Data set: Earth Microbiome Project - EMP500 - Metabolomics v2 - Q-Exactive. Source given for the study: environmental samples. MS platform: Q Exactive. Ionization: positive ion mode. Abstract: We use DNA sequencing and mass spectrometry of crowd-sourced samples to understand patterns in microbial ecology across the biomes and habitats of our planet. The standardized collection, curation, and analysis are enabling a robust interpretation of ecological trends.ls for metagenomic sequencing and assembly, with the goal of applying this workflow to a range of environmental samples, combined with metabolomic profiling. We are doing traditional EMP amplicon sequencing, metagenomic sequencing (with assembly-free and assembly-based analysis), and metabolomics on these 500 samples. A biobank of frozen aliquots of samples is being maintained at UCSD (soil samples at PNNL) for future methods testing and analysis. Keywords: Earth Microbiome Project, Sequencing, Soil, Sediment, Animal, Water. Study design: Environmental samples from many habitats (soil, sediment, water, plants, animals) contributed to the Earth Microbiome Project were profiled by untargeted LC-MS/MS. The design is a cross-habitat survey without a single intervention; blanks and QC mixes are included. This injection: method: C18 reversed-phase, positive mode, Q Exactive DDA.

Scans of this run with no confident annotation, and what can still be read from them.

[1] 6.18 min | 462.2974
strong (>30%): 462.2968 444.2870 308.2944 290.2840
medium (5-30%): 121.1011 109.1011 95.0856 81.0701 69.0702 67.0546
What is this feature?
Likely the lipid LPE O-18:3 (C23H44NO6P, [M+H]+). Estimated probability 0.85.
Assigned peaks: m/z 67.0546 C5H7+ | m/z 69.0702 C5H9+ | m/z 81.0701 C6H9+ | m/z 95.0856 C7H11+ | m/z 109.1011 C8H13+ | m/z 290.2840 C20H36N+ | m/z 308.2944 C20H38NO+ | m/z 444.2870 C23H43NO5P+ (loss of H2O) | m/z 462.2968 precursor

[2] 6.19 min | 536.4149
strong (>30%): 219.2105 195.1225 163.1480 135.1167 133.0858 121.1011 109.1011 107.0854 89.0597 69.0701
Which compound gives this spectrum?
C28H58NO8+; most likely C28H54O8 as [M+NH4]+. No structure assigned. Estimated probability 0.76.
Assigned peaks: m/z 69.0701 C5H9+ | m/z 107.0854 C8H11+ | m/z 109.1011 C8H13+ | m/z 135.1167 C10H15+ | m/z 163.1480 C12H19+ | m/z 195.1225 C8H19O5+ | m/z 219.2105 C16H27+

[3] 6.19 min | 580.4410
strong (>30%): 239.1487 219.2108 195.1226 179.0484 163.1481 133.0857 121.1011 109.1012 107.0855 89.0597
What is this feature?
C30H62NO9+; most likely C30H58O9 as [M+NH4]+. No structure assigned. Estimated probability 0.71.
Assigned peaks: m/z 89.0597 C4H9O2+ | m/z 107.0855 C8H11+ | m/z 109.1012 C8H13+ | m/z 133.0857 C6H13O3+ | m/z 163.1481 C12H19+ | m/z 179.0484 C13H7O+ | m/z 195.1226 C8H19O5+ | m/z 219.2108 C16H27+ | m/z 239.1487 C10H23O6+

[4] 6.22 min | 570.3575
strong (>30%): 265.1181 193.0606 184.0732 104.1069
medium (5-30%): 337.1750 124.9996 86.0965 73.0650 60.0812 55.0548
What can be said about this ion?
Small ions: 104.1069 C5H14NO+, 86.0965 C5H12N+, 73.0650 C4H9O+, 60.0812 C3H10N+.

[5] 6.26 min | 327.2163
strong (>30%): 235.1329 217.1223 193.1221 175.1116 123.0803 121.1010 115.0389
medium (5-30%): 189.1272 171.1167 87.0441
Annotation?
Best ion formula, uncertain: C18H31O5+. Another ion of the same compound would help confirm this. Estimated probability 0.70.
Assigned peaks: m/z 87.0441 C4H7O2+ | m/z 115.0389 C5H7O3+ | m/z 123.0803 C8H11O+ | m/z 171.1167 C13H15+ | m/z 175.1116 C12H15O+ | m/z 193.1221 C12H17O2+

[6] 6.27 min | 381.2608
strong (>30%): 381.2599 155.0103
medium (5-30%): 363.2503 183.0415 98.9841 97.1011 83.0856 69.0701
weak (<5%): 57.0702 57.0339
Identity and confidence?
Best ion formula, uncertain: C20H38NaO5+. Another ion of the same compound would help confirm this.

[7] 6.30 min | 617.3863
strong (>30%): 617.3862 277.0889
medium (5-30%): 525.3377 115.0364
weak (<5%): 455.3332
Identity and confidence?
Best ion formula, uncertain: C30H58NaO11+. Estimated probability 0.58.
Assigned peaks: m/z 115.0364 C3H8NaO3+ | m/z 277.0889 C9H18NaO8+ | m/z 455.3332 C24H48NaO6+ | m/z 525.3377 C27H50NaO8+ (loss of C3H8O3) | m/z 617.3862 precursor

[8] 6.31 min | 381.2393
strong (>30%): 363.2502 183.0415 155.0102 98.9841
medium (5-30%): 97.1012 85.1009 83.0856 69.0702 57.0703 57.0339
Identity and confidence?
Best ion formula, uncertain: C20H38KO4+. Another ion of the same compound would help confirm this. Estimated probability 0.89.
Assigned peaks: m/z 57.0339 C3H5O+ | m/z 57.0703 C4H9+ | m/z 69.0702 C5H9+ | m/z 83.0856 C6H11+ | m/z 85.1009 C6H13+ | m/z 97.1012 C7H13+ | m/z 98.9841 C2H4KO2+ | m/z 155.0102 C5H8KO3+ | m/z 183.0415 C7H12KO3+

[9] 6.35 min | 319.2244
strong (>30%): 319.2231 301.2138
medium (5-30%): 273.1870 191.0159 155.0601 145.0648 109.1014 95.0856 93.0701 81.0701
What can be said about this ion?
C18H32NaO3+; most likely C18H32O3 as [M+Na]+. No structure assigned. This scan alone may not settle the call. Estimated probability 0.80.
Assigned peaks: m/z 81.0701 C6H9+ | m/z 93.0701 C7H9+ | m/z 95.0856 C7H11+ | m/z 109.1014 C8H13+ | m/z 301.2138 C18H30NaO2+ (loss of H2O) | m/z 319.2231 precursor

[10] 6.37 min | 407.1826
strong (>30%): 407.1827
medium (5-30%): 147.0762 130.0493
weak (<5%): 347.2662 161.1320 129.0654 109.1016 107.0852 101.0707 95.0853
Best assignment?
Best ion formula, uncertain: C23H28NaO5+. Another ion of the same compound would help confirm this.

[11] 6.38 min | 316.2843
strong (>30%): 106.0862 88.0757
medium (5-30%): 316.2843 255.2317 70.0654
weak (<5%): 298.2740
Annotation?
Likely N,N-bis(2-hydroxyethyl)tetradecanamide, CCCCCCCCCCCCCC(=O)N(CCO)CCO or a close isomer (C18H37NO3, [M+H]+). Class: Fatty Acyls. Estimated probability 0.73.
Assigned peaks: m/z 70.0654 C4H8N+ | m/z 88.0757 C4H10NO+ | m/z 106.0862 C4H12NO2+ | m/z 255.2317 C16H31O2+ (loss of C2H7NO) | m/z 316.2843 precursor
Structure candidates for C18H37NO3 [M+H]+, most likely first: N,N-bis(2-hydroxyethyl)tetradecanamide, CCCCCCCCCCCCCC(=O)N(CCO)CCO: 73% | something else: 27%

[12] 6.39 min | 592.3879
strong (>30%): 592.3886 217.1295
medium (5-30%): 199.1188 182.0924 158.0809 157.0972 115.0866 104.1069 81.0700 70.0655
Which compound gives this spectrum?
Best ion formula, uncertain: C31H54N5O4S+. Estimated probability 0.87.
Assigned peaks: m/z 70.0655 C4H8N+ | m/z 81.0700 C6H9+ | m/z 104.1069 C5H14NO+ | m/z 115.0866 C5H11N2O+ | m/z 157.0972 C7H13N2O2+ | m/z 158.0809 C7H12NO3+ | m/z 182.0924 C8H12N3O2+ | m/z 199.1188 C8H15N4O2+ | m/z 217.1295 C8H17N4O3+ | m/z 592.3886 precursor

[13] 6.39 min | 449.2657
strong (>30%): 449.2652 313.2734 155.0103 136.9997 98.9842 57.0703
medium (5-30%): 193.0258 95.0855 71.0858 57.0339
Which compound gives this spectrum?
Small ions: 95.0855 C7H11+, 71.0858 C5H11+, 57.0703 C4H9+, 57.0339 C3H5O+. Tentative formulas, best first: C22H42O7P+ 0.45.

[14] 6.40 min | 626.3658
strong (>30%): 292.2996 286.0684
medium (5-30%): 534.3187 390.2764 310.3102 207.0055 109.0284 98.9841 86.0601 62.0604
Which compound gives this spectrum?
Best ion formula, uncertain: C29H57NO11P+. Estimated probability 0.57.
Assigned peaks: m/z 62.0604 C2H8NO+ | m/z 86.0601 C4H8NO+ | m/z 98.9841 H4O4P+ | m/z 109.0284 C6H5O2+ | m/z 207.0055 C6H8O6P+ | m/z 286.0684 C8H17NO8P+ | m/z 292.2996 C20H38N+ | m/z 310.3102 C20H40NO+ | m/z 390.2764 C20H41NO4P+ | m/z 534.3187 C26H49NO8P+ (loss of C3H8O3)

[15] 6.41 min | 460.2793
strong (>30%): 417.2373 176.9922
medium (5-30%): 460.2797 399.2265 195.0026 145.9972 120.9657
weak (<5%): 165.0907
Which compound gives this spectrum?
Tentatively the lipid LPE O-16:1 (C21H44NO6P, [M+Na]+). Estimated probability 0.54.
Assigned peaks: m/z 145.9972 C2H6NNaO3P+ | m/z 176.9922 C3H7NaO5P+ | m/z 195.0026 C3H9NaO6P+ | m/z 399.2265 C19H37NaO5P+ (loss of C2H7NO) | m/z 417.2373 C19H39NaO6P+ (loss of C2H5N) | m/z 460.2797 precursor

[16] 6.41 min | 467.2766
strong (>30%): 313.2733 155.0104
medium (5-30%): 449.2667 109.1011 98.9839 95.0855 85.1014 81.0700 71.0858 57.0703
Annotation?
Best ion formula, uncertain: C22H44O8P+. Class: Glycerophospholipids. Estimated probability 0.68.
Assigned peaks: m/z 57.0703 C4H9+ | m/z 71.0858 C5H11+ | m/z 81.0700 C6H9+ | m/z 85.1014 C6H13+ | m/z 95.0855 C7H11+ | m/z 98.9839 H4O4P+ | m/z 109.1011 C8H13+ | m/z 155.0104 C3H8O5P+ | m/z 313.2733 C19H37O3+ | m/z 449.2667 C22H42O7P+ (loss of H2O)

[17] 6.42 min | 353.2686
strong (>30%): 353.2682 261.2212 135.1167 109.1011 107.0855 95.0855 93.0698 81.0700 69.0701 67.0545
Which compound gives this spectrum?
Tentatively the lipid MG 18:3 (C21H36O4, [M+H]+). Estimated probability 0.56.
Assigned peaks: m/z 67.0545 C5H7+ | m/z 69.0701 C5H9+ | m/z 81.0700 C6H9+ | m/z 93.0698 C7H9+ | m/z 95.0855 C7H11+ | m/z 107.0855 C8H11+ | m/z 109.1011 C8H13+ | m/z 135.1167 C10H15+ | m/z 261.2212 C18H29O+ (loss of C3H8O3) | m/z 353.2682 precursor

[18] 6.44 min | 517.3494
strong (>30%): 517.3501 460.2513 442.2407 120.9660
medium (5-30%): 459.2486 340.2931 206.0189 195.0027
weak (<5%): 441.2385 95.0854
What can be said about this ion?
Best ion formula, uncertain: C29H50NaO6+. Another ion of the same compound would help confirm this. Much of the strong signal is not assigned to this ion.

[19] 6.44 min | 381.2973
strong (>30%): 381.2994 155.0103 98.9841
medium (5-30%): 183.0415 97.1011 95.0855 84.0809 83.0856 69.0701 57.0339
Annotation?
Best ion formula, uncertain: C21H42NaO4+. This spectrum alone may not be enough to confirm it.

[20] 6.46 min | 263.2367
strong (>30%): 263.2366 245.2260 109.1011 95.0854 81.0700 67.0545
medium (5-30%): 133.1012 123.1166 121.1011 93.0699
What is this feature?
The ion is C18H31O+. Estimated probability 1.00.
Assigned peaks: m/z 67.0545 C5H7+ | m/z 81.0700 C6H9+ | m/z 93.0699 C7H9+ | m/z 95.0854 C7H11+ | m/z 109.1011 C8H13+ | m/z 123.1166 C9H15+ | m/z 133.1012 C10H13+ | m/z 245.2260 C18H29+ (loss of H2O) | m/z 263.2366 precursor

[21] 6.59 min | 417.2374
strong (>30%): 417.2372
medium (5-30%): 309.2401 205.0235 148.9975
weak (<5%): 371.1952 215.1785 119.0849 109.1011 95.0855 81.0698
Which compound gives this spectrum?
C19H39NaO6P+; most likely C19H39O6P as [M+Na]+. No structure assigned. Estimated probability 0.82.
Assigned peaks: m/z 81.0698 C6H9+ | m/z 95.0855 C7H11+ | m/z 109.1011 C8H13+ | m/z 119.0849 C9H11+ | m/z 148.9975 C2H7NaO4P+ | m/z 205.0235 C5H11NaO5P+ | m/z 215.1785 C16H23+ | m/z 309.2401 C17H34NaO3+ | m/z 371.1952 C17H33NaO5P+ (loss of C2H6O) | m/z 417.2372 precursor

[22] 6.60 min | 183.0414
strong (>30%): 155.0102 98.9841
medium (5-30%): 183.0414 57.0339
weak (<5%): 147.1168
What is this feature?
C5H12O5P+; most likely C5H11O5P as [M+H]+. No structure assigned. Class: Organic phosphoric acids and derivatives. Estimated probability 0.88.
Assigned peaks: m/z 57.0339 C3H5O+ | m/z 98.9841 H4O4P+ (loss of C5H8O) | m/z 155.0102 C3H8O5P+ (loss of C2H4) | m/z 183.0414 precursor
Structure candidates for C5H11O5P [M+H]+, most likely first: ethyl oxiran-2-ylmethyl hydrogen phosphate, CCOP(=O)(O)OCC1CO1: 30% | CCOP1(=O)OCC(CO)O1 (in silico): 10% | CCOP1(=O)OCC(O)CO1 (in silico): 3% | something else: 57%

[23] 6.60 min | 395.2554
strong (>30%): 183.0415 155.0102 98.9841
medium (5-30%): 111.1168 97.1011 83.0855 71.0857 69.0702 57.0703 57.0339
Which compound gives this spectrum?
Tentatively the lipid LPA O-16:1 (C19H39O6P, [M+H]+). Estimated probability 0.57.
Assigned peaks: m/z 57.0339 C3H5O+ | m/z 57.0703 C4H9+ | m/z 69.0702 C5H9+ | m/z 71.0857 C5H11+ | m/z 83.0855 C6H11+ | m/z 97.1011 C7H13+ | m/z 98.9841 H4O4P+ | m/z 111.1168 C8H15+ | m/z 155.0102 C3H8O5P+ | m/z 183.0415 C5H12O5P+

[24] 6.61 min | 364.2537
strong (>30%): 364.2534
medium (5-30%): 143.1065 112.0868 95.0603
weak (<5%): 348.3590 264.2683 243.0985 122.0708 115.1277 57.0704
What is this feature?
Small ions: 143.1065 C8H15O2+, 122.0708 C6H8N3+, 112.0868 C5H10N3+, 95.0603 C5H7N2+, 57.0704 C4H9+.

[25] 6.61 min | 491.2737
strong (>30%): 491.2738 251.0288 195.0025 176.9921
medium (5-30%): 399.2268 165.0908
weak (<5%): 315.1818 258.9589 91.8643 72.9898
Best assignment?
Tentatively the lipid LPG O-16:1 (C22H45O8P, [M+Na]+). Estimated probability 0.69.
Assigned peaks: m/z 72.9898 H2NaO3+ | m/z 165.0908 C10H13O2+ | m/z 176.9921 C3H7NaO5P+ | m/z 195.0025 C3H9NaO6P+ | m/z 251.0288 C6H13NaO7P+ | m/z 399.2268 C19H37NaO5P+ (loss of C3H8O3) | m/z 491.2738 precursor

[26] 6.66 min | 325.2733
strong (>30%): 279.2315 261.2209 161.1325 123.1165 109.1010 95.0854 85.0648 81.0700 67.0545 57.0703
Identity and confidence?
C20H37O3+; most likely C20H36O3 as [M+H]+. No structure assigned. Class: Fatty Acyls. Estimated probability 0.84.
Assigned peaks: m/z 57.0703 C4H9+ | m/z 67.0545 C5H7+ | m/z 81.0700 C6H9+ | m/z 85.0648 C5H9O+ | m/z 95.0854 C7H11+ | m/z 109.1010 C8H13+ | m/z 123.1165 C9H15+ | m/z 161.1325 C12H17+ | m/z 261.2209 C18H29O+ (loss of C2H8O2) | m/z 279.2315 C18H31O2+ (loss of C2H6O)

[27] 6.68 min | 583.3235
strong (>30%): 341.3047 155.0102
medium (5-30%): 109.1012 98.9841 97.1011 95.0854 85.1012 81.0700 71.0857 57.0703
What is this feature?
Likely the lipid LPI 18:0 (C27H53O12P, [M+H-H2O]+). Estimated probability 0.85.
Assigned peaks: m/z 57.0703 C4H9+ | m/z 71.0857 C5H11+ | m/z 81.0700 C6H9+ | m/z 85.1012 C6H13+ | m/z 95.0854 C7H11+ | m/z 97.1011 C7H13+ | m/z 98.9841 H4O4P+ | m/z 109.1012 C8H13+ | m/z 155.0102 C3H8O5P+ | m/z 341.3047 C21H41O3+

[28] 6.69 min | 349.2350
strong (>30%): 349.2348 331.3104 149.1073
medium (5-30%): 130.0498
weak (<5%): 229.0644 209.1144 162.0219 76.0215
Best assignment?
Best ion formula, uncertain: C19H34NaO4+. Another ion of the same compound would help confirm this.

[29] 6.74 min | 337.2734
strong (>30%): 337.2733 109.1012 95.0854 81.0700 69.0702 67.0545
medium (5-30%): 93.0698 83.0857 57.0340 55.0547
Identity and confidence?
Tentatively the lipid MG 18:2 (C21H38O4, [M+H-H2O]+). Estimated probability 0.70.
Assigned peaks: m/z 55.0547 C4H7+ | m/z 57.0340 C3H5O+ | m/z 67.0545 C5H7+ | m/z 69.0702 C5H9+ | m/z 81.0700 C6H9+ | m/z 83.0857 C6H11+ | m/z 93.0698 C7H9+ | m/z 95.0854 C7H11+ | m/z 109.1012 C8H13+ | m/z 337.2733 precursor

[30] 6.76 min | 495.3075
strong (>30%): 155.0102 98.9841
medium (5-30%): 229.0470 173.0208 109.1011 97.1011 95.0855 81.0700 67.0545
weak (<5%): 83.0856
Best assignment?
C24H48O8P+; most likely C24H47O8P as [M+H]+. No structure assigned. Class: Glycerophospholipids. Estimated probability 0.99.
Assigned peaks: m/z 67.0545 C5H7+ | m/z 81.0700 C6H9+ | m/z 83.0856 C6H11+ | m/z 95.0855 C7H11+ | m/z 97.1011 C7H13+ | m/z 98.9841 H4O4P+ | m/z 109.1011 C8H13+ | m/z 155.0102 C3H8O5P+ | m/z 173.0208 C3H10O6P+ | m/z 229.0470 C6H14O7P+

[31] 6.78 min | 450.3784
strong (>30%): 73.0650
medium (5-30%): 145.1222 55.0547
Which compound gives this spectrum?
C24H52NO6+; most likely C24H48O6 as [M+NH4]+. No structure assigned. Estimated probability 0.83.
Assigned peaks: m/z 55.0547 C4H7+ | m/z 73.0650 C4H9O+ | m/z 145.1222 C8H17O2+
Structure candidates for C24H48O6 [M+NH4]+, most likely first: 1,6,11,16,21,26-hexaoxacyclotriacontane, C1CCOCCCCOCCCCOCCCCOCCCCOCCCCOC1: 48% | something else: 52%

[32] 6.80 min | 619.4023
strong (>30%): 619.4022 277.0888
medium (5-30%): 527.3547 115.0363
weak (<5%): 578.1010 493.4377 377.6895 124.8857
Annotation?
Tentative formulas, best first: C30H60NaO11+ 0.46.

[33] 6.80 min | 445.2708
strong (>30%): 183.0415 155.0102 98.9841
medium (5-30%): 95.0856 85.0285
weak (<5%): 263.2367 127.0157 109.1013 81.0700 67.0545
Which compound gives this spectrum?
Tentative formulas, best first: C23H42O6P+ 0.70. The first would be C23H41O6P as [M+H]+. If C23H42O6P+: main product ions: 263.2367 C18H31O+, 183.0415 C5H12O5P+, 155.0102 C3H8O5P+, 98.9841 H4O4P+, 95.0856 C7H11+, 85.0285 C4H5O2+, 81.0700 C6H9+.

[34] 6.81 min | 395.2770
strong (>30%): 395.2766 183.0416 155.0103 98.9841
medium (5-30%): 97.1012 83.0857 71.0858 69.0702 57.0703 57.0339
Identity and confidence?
Small ions: 97.1012 C7H13+, 83.0857 C6H11+, 71.0858 C5H11+, 69.0702 C5H9+, 57.0703 C4H9+, 57.0339 C3H5O+.
